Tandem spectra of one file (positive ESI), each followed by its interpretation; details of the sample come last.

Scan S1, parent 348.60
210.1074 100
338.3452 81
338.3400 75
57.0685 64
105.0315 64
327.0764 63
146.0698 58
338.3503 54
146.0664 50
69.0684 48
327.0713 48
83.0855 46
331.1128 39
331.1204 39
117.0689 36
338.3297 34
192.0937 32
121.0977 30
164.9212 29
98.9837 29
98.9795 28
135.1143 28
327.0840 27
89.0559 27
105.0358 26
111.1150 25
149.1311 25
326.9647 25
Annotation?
Small ions: 121.0977 C4H13N2O2+, 83.0855 C6H11+. tR 21.2 min.

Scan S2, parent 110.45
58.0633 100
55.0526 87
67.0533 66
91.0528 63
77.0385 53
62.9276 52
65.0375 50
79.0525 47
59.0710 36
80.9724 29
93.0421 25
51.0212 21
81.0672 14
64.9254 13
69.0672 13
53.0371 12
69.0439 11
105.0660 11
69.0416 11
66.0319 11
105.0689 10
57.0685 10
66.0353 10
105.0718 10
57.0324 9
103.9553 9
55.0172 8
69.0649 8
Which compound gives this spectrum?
Not annotated. tR 21.2 min.

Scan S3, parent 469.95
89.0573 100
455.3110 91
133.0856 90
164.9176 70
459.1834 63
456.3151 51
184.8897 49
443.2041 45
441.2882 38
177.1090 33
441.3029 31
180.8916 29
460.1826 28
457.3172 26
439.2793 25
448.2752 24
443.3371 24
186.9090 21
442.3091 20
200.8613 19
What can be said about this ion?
Small ions: 133.0856 C6H13O3+. tR 21.2 min.

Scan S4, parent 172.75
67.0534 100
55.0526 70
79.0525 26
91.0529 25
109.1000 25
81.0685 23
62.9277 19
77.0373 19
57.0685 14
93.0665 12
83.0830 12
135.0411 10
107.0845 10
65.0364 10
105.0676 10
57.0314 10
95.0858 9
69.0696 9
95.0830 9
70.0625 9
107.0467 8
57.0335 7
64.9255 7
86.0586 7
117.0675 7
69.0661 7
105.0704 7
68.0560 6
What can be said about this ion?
Not annotated. tR 21.2 min.

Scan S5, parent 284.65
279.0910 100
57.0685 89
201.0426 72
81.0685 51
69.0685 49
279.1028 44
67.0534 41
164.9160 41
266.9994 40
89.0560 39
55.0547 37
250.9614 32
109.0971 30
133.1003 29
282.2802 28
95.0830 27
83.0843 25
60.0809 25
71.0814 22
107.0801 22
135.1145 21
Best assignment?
Small ions: 60.0809 C3H10N+, 55.0547 C4H7+. tR 21.2 min.

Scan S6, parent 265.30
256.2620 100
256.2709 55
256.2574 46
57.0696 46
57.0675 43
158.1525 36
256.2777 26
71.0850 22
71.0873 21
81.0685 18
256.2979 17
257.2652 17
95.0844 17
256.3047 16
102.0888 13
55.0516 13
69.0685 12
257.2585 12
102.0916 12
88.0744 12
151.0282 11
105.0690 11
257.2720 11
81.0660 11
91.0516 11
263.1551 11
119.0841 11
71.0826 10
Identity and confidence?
Small ions: 57.0696 C4H9+. tR 21.3 min.

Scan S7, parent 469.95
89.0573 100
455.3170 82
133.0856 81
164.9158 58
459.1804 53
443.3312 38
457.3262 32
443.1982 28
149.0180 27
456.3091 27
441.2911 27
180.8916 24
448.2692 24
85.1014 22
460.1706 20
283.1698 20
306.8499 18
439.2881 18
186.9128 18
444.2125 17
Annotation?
Small ions: 133.0856 C6H13O3+, 85.1014 C6H13+. tR 21.2 min.

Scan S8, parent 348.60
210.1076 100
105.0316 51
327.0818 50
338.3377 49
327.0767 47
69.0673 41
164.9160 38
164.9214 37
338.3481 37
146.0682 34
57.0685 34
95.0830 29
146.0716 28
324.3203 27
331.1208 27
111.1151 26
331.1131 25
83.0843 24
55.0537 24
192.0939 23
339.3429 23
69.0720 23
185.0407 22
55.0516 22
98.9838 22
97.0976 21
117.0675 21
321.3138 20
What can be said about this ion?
Small ions: 146.0716 C8H8N3+. tR 21.2 min.

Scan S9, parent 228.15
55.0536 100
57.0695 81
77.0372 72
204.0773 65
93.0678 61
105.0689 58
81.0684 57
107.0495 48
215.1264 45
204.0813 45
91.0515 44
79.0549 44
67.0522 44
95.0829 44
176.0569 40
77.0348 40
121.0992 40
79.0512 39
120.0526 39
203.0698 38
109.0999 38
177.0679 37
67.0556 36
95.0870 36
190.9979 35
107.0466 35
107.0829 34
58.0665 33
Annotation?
Small ions: 57.0695 C4H9+. tR 21.2 min.

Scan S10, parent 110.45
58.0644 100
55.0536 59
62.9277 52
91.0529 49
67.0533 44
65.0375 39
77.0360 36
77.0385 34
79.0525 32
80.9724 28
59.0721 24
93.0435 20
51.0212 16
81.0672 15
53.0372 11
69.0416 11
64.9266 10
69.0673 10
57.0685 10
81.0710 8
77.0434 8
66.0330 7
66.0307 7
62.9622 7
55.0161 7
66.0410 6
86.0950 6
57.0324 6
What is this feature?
Unassigned. tR 21.3 min.

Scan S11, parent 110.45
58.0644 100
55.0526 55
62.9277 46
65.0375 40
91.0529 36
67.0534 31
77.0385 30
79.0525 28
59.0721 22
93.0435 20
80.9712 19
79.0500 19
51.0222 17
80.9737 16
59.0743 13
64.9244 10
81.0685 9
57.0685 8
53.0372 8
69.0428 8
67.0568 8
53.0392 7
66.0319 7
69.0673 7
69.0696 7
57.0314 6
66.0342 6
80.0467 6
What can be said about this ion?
No annotation. tR 21.2 min.

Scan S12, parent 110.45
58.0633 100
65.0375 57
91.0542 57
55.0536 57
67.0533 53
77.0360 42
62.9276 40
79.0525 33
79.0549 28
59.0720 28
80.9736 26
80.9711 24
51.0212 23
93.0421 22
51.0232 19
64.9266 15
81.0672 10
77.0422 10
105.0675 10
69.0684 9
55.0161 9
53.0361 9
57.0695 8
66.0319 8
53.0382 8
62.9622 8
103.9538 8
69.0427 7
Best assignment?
Unknown. tR 21.2 min.

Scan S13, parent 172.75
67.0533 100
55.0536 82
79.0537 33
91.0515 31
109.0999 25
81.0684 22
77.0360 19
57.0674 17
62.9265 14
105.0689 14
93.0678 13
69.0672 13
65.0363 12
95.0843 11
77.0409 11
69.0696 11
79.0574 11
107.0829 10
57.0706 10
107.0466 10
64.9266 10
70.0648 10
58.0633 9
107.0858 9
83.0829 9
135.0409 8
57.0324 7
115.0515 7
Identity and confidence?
Unknown. tR 21.2 min.

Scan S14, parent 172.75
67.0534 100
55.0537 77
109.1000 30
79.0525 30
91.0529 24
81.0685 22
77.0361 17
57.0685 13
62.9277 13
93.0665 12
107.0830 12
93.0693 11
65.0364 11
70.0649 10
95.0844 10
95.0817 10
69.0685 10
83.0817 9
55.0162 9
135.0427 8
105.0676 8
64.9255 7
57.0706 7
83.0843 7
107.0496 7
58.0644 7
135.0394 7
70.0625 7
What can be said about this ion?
Unknown. tR 21.2 min.

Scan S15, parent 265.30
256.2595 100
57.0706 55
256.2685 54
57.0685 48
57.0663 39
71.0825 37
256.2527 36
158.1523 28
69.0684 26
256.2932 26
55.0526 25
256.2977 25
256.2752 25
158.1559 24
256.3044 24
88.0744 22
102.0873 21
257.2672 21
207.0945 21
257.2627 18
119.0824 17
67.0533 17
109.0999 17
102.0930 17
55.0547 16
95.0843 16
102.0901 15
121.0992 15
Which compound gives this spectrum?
Small ions: 55.0547 C4H7+. tR 21.2 min.

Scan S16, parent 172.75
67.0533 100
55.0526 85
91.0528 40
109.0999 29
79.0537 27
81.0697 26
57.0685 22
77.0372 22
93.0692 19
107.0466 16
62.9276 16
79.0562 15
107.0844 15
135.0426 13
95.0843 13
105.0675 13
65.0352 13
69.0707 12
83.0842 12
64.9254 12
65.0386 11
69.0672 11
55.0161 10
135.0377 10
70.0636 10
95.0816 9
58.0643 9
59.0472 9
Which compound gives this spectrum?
Unknown. tR 21.2 min.

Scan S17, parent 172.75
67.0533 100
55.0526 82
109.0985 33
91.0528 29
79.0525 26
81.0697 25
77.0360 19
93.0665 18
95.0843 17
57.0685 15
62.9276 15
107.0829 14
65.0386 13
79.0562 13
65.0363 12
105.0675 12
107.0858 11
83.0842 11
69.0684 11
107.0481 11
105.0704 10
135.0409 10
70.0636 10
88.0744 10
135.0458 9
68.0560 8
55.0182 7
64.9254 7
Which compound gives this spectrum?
No confident match or formula. tR 21.2 min.

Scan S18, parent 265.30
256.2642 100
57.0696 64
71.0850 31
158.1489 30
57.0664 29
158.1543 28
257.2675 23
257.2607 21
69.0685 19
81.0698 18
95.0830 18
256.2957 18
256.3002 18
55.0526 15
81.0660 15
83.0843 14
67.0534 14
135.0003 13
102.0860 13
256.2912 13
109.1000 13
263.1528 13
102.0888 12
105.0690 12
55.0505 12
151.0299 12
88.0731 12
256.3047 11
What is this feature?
Small ions: 57.0696 C4H9+. tR 21.2 min.

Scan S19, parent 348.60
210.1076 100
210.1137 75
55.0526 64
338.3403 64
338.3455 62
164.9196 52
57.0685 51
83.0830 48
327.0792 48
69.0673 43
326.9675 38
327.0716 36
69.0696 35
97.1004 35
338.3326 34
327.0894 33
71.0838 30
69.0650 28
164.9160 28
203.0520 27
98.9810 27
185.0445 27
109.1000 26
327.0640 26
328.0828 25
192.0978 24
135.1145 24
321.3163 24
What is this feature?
Small ions: 69.0696 C5H9+. tR 21.3 min.

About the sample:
Study organism: Water
Method: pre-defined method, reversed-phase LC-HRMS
Material: drinking water passive sampler extract
